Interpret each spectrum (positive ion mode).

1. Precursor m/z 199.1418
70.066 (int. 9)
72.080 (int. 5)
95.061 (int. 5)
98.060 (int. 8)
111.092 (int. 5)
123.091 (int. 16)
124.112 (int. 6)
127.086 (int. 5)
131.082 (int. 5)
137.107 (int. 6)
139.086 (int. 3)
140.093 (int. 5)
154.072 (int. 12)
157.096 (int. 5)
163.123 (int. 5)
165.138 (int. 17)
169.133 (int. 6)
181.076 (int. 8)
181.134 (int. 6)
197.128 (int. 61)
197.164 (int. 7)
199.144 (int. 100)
Likely formula C10H18N2O2 ([M+H]+, ion C10H19N2O2+). Retention 167 s.

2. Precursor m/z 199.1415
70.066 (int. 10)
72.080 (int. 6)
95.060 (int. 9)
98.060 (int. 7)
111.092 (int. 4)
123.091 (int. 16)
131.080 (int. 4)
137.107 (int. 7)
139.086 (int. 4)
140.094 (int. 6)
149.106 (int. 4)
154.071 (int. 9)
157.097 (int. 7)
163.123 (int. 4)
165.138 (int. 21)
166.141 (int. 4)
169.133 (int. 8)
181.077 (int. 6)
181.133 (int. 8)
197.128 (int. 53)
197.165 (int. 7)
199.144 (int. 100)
Likely formula C10H18N2O2 ([M+H]+, ion C10H19N2O2+). Retention 168 s.

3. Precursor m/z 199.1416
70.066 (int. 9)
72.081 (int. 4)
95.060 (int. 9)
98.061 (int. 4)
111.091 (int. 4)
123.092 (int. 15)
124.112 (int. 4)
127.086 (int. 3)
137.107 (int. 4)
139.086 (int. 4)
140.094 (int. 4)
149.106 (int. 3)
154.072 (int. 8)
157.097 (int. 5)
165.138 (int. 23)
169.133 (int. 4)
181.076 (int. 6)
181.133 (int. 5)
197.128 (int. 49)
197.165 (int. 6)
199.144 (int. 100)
Likely formula C10H18N2O2 ([M+H]+, ion C10H19N2O2+). Retention 169 s.

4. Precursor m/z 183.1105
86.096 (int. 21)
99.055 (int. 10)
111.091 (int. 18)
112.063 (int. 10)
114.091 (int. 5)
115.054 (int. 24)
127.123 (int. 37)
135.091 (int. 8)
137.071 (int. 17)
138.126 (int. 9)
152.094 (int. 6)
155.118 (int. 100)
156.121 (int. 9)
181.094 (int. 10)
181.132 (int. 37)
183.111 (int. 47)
Likely formula C9H14N2O2 ([M+H]+, ion C9H15N2O2+). (p = 0.82). Retention 172 s.
Fragment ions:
  183.111: C9H15N2O2+ (precursor)
  155.118: C8H15N2O+ loss of CO
  137.071: C7H9N2O+ loss of C2H6O
  135.091: C8H11N2+ loss of CH4O2
  127.123: C7H15N2+ loss of C2O2
  114.091: C6H12NO+ loss of C3H3NO
  111.091: C6H11N2+ loss of C3H4O2
  99.055: C4H7N2O+ loss of C5H8O
  86.096: C5H12N+ loss of C4H3NO2

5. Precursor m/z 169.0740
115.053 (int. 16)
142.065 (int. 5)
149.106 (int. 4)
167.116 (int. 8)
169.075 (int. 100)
[M+H]+ of C11H8N2; best candidate, uncertain: Norharman, c1ccc2c(c1)[nH]c1cnccc12. Class: Indoles and derivatives. (p = 0.55). Retention 176 s.
Fragment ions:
  169.075: C11H9N2+ (precursor)
  142.065: C10H8N+ loss of HCN
  115.053: C9H7+ loss of C2H2N2
Ranked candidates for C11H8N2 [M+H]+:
  Norharman, c1ccc2c(c1)[nH]c1cnccc12 0.55
  5-Carboline, c1ccc2c(c1)[nH]c1ccncc12 0.04
  something else 0.41

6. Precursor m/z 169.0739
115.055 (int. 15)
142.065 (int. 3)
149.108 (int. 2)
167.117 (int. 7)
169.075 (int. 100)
[M+H]+ of C11H8N2; best candidate, uncertain: Norharman, c1ccc2c(c1)[nH]c1cnccc12. Class: Indoles and derivatives. (p = 0.55). Retention 179 s.
Fragment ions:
  169.075: C11H9N2+ (precursor)
  142.065: C10H8N+ loss of HCN
  115.055: C9H7+ loss of C2H2N2
Ranked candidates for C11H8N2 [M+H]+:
  Norharman, c1ccc2c(c1)[nH]c1cnccc12 0.55
  5-Carboline, c1ccc2c(c1)[nH]c1ccncc12 0.04
  something else 0.41

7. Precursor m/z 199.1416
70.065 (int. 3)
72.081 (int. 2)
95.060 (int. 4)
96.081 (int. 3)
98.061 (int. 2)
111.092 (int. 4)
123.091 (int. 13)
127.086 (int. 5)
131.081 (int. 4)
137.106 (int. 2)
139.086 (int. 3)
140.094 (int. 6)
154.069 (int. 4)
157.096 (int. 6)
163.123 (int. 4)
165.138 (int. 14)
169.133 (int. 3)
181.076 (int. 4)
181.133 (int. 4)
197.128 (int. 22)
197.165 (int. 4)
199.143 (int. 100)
Likely formula C10H18N2O2 ([M+H]+, ion C10H19N2O2+). (p = 0.78). Retention 181 s.
Fragment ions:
  199.143: C10H19N2O2+ (precursor)
  181.133: C10H17N2O+ loss of H2O
  169.133: C9H17N2O+ loss of CH2O
  163.123: C10H15N2+ loss of 2 H2O
  157.096: C7H13N2O2+ loss of C3H6
  139.086: C7H11N2O+ loss of C3H8O
  137.106: C8H13N2+ loss of C2H6O2
  131.081: C5H11N2O2+ loss of C5H8
  127.086: C6H11N2O+ loss of C4H8O
  123.091: C7H11N2+ loss of C3H8O2
  111.092: C6H11N2+ loss of C4H8O2
  98.061: C5H8NO+ loss of C5H11NO
  96.081: C6H10N+ loss of C4H9NO2
  95.060: C5H7N2+ loss of C5H12O2
  72.081: C4H10N+ loss of C6H9NO2
  70.065: C4H8N+ loss of C6H11NO2

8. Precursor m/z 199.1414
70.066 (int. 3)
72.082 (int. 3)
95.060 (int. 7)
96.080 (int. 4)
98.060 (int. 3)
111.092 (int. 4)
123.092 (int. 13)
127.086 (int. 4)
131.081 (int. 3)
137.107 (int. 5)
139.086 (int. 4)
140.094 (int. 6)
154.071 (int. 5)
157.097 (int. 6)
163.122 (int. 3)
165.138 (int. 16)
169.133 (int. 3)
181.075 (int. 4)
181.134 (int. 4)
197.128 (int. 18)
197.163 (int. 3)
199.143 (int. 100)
Likely formula C10H18N2O2 ([M+H]+, ion C10H19N2O2+). (p = 0.78). Retention 182 s.
Fragment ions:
  199.143: C10H19N2O2+ (precursor)
  181.134: C10H17N2O+ loss of H2O
  169.133: C9H17N2O+ loss of CH2O
  163.122: C10H15N2+ loss of 2 H2O
  157.097: C7H13N2O2+ loss of C3H6
  139.086: C7H11N2O+ loss of C3H8O
  137.107: C8H13N2+ loss of C2H6O2
  131.081: C5H11N2O2+ loss of C5H8
  127.086: C6H11N2O+ loss of C4H8O
  123.092: C7H11N2+ loss of C3H8O2
  111.092: C6H11N2+ loss of C4H8O2
  98.060: C5H8NO+ loss of C5H11NO
  96.080: C6H10N+ loss of C4H9NO2
  95.060: C5H7N2+ loss of C5H12O2
  72.082: C4H10N+ loss of C6H9NO2
  70.066: C4H8N+ loss of C6H11NO2

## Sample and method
Organism: Burkholderia
Mass spectrometer: impact
Preparation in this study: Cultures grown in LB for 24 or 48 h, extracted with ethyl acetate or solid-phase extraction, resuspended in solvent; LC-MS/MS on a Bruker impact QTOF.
Extract: ethyl acetate
Medium: LB
Time: 48 h
Strain: Burkholderia cenocepacia K56-2
Dataset: Burkholderia trimethoprim LB
